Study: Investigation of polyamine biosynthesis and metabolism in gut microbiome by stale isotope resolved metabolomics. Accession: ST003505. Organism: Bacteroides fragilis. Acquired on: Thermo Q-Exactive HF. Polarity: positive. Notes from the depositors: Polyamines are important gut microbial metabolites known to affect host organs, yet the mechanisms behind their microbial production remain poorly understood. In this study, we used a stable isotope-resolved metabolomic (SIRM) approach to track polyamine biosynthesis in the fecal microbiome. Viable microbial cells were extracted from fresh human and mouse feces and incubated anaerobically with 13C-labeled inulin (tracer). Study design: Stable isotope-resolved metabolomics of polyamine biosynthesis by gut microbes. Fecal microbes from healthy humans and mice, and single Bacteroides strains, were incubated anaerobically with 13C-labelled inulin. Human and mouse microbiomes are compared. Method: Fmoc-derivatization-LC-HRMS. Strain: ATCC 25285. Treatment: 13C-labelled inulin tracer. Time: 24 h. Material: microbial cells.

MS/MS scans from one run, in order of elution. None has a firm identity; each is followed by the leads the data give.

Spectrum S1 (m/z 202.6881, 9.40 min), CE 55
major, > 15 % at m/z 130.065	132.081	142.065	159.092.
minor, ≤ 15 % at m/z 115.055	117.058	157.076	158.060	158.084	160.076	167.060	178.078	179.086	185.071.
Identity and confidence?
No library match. No confident formula.

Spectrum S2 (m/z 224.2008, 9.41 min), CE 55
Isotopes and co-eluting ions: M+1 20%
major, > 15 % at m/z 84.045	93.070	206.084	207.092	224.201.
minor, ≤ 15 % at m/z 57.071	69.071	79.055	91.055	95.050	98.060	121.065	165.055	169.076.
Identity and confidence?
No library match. No confident formula. Fragments with one fitting formula: 98.060 C5H8NO+, 95.050 C6H7O+, 93.070 C7H9+, 84.045 C4H6NO+, 79.055 C6H7+, 69.071 C5H9+.

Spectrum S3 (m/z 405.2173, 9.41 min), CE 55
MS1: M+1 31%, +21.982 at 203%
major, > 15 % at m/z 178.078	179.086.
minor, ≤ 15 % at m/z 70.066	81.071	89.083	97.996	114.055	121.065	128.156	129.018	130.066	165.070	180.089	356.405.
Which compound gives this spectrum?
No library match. No confident formula. Fragments with one fitting formula: 121.065 C8H9O+, 114.055 C5H8NO2+.

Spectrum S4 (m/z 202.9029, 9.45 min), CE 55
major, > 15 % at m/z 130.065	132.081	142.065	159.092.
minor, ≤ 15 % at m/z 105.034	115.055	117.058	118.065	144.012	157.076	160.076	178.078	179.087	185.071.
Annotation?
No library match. No confident formula. The spectrum may be mixed.

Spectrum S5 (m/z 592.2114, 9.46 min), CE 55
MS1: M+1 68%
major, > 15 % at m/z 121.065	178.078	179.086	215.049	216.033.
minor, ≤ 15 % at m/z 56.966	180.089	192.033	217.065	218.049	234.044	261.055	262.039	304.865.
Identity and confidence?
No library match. Tentative formulas, best first: C31H34N3O7S+, score 0.19. Fragments with one fitting formula: 121.065 C8H9O+.

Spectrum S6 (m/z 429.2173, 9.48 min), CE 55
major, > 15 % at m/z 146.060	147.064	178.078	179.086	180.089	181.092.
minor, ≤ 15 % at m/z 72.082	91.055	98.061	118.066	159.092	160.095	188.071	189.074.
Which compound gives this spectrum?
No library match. No confident formula. Fragments with one fitting formula: 159.092 C10H11N2+, 118.066 C8H8N+, 98.061 C5H8NO+, 91.055 C7H7+, 72.082 C4H10N+. The spectrum may be mixed.

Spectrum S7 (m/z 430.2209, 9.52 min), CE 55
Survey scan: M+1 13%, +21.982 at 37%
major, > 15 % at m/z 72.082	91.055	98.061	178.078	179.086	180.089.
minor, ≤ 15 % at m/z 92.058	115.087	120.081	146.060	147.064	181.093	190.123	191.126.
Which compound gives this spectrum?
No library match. No confident formula. Fragments with one fitting formula: 115.087 C5H11N2O+, 98.061 C5H8NO+, 91.055 C7H7+, 72.082 C4H10N+.

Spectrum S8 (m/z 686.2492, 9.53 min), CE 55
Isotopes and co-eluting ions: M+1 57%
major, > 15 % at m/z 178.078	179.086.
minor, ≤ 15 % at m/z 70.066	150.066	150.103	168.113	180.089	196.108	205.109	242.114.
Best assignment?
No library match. No confident formula.

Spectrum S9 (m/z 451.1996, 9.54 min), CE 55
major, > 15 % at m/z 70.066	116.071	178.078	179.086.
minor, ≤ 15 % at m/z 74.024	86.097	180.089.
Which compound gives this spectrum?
Best ion formula, uncertain: C24H27N4O5+. Likely class: Fluorenes. The spectrum may be mixed.
Assigned peaks: 70.066 = C4H8N+; 86.097 = C5H12N+; 116.071 = C5H10NO2+; 178.078 = C14H10+•; 179.086 = C14H11+

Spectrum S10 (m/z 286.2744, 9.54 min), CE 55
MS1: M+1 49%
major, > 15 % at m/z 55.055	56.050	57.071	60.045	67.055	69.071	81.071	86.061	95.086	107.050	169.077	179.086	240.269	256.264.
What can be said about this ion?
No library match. No confident formula. Neutral losses: CH2O to 256.264, CH2O2 to 240.269. Fragments with one fitting formula: 86.061 C4H8NO+, 81.071 C6H9+, 69.071 C5H9+.

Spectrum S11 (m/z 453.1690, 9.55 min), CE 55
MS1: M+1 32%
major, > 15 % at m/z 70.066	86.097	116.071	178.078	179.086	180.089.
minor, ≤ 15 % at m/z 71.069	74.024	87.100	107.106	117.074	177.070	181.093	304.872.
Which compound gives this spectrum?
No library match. No confident formula. Fragments with one fitting formula: 116.071 C5H10NO2+, 86.097 C5H12N+, 70.066 C4H8N+.

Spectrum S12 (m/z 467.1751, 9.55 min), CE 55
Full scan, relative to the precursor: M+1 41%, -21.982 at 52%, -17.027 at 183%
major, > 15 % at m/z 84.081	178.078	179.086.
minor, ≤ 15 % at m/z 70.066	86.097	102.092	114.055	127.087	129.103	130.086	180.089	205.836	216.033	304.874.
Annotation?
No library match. No confident formula. Fragments with one fitting formula: 114.055 C5H8NO2+, 84.081 C5H10N+, 70.066 C4H8N+.

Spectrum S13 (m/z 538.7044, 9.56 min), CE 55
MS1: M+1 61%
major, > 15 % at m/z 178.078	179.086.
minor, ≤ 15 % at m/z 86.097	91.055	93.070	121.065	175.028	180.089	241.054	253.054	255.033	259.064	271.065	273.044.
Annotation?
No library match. No confident formula. Fragments with one fitting formula: 121.065 C8H9O+, 86.097 C5H12N+.

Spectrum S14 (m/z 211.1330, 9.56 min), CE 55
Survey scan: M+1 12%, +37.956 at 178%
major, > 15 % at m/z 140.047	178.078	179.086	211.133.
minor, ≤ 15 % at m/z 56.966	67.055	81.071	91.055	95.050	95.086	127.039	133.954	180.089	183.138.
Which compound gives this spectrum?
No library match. No confident formula. Neutral losses: CO to 183.138. Fragments with one fitting formula: 127.039 C6H7O3+, 95.086 C7H11+, 95.050 C6H7O+, 91.055 C7H7+, 81.071 C6H9+, 67.055 C5H7+.

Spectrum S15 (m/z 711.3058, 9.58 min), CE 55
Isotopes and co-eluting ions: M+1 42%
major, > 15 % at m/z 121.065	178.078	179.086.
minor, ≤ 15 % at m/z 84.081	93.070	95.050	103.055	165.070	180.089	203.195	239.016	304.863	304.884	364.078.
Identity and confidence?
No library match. No confident formula. Fragments with one fitting formula: 121.065 C8H9O+, 84.081 C5H10N+.
